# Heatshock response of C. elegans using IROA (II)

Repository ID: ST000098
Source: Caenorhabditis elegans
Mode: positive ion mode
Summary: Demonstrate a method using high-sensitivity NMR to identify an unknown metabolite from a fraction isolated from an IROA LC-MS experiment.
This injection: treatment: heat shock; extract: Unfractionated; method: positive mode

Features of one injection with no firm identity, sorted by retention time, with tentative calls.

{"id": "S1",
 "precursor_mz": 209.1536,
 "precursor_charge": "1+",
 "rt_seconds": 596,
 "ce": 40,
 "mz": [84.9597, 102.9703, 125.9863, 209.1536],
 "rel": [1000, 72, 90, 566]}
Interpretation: Best ion formula, uncertain: C13H21O2+. This scan alone may not settle the call. Some main peaks are unassigned, so the spectrum may be mixed.

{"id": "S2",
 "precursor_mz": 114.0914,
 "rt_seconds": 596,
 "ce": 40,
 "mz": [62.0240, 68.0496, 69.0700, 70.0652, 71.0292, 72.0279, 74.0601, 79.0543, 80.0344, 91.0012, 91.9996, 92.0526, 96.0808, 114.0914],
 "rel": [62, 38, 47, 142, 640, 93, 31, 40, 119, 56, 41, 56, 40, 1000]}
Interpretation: Ion C6H12NO+, likely [M+H]+ of C6H11NO; structure open.

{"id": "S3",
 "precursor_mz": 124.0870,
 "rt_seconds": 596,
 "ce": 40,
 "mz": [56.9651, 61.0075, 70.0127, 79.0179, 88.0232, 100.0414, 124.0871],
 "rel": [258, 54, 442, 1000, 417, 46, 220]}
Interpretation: Best ion formula, uncertain: C6H10N3+. This spectrum alone may not be enough to confirm it.

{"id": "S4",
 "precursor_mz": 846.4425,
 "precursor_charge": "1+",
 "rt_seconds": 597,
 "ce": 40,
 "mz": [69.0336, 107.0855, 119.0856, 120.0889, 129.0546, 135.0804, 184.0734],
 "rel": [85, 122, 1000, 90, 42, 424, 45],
 "assignment": ["C4H5O+", "C8H11+", "C9H11+", "", "C6H9O3+", "C9H11O+", ""]}
Interpretation: Best ion formula, uncertain: C48H64NO12+. This ion alone may not settle the call. (p = 0.71)

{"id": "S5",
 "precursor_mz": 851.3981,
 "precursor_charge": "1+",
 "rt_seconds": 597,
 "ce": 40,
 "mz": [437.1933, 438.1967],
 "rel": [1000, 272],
 "assignment": ["C24H30NaO6+", ""]}
Interpretation: Best ion formula, uncertain: C48H60NaO12+. (p = 0.73)

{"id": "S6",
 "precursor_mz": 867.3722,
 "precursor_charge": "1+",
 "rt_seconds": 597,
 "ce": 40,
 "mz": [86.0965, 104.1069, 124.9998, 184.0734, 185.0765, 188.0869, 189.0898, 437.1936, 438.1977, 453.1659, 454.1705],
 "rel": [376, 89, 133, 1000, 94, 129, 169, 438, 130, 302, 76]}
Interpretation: Small ions: 104.1069 C5H14NO+, 86.0965 C5H12N+. No formula scored well. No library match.

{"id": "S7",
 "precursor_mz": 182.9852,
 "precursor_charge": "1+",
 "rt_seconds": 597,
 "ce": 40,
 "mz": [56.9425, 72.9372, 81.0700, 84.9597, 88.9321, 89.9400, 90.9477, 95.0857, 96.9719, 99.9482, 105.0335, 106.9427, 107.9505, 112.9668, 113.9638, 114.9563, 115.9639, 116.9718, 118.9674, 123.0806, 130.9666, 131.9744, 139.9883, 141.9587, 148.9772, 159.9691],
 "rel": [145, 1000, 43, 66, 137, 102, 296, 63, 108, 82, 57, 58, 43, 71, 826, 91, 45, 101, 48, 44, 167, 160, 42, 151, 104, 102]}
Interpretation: Reads as inorganic or metal-containing ion. (p = 0.80)

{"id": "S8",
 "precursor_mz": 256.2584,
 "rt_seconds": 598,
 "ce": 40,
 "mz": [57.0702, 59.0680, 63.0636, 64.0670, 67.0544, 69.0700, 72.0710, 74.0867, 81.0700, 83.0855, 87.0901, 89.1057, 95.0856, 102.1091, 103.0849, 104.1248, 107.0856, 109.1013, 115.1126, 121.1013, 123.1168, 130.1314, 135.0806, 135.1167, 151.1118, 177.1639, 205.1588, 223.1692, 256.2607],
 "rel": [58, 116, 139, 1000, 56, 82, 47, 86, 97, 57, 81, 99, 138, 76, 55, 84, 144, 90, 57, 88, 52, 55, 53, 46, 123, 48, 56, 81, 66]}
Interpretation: No formula scored well. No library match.
